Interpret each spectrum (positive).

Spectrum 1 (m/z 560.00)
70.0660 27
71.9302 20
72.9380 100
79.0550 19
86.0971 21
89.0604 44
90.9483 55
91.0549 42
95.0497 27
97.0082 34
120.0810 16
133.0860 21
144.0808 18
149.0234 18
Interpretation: Likely inorganic or metal-containing ion. This scan alone may not settle the call. Retention time: 810 s.

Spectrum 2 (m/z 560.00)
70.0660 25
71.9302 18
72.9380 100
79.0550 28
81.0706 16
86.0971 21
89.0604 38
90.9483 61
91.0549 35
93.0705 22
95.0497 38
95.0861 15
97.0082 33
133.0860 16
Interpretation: Likely inorganic or metal-containing ion. This scan alone may not settle the call. Retention time: 811 s.

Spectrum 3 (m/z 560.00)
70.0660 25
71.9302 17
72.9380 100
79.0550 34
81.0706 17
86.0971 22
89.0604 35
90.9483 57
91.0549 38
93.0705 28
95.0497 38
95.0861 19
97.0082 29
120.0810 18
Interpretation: Likely inorganic or metal-containing ion. This scan alone may not settle the call. Retention time: 813 s.

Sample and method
Instrument: Q Exactive
Material: sewage sludge
Study: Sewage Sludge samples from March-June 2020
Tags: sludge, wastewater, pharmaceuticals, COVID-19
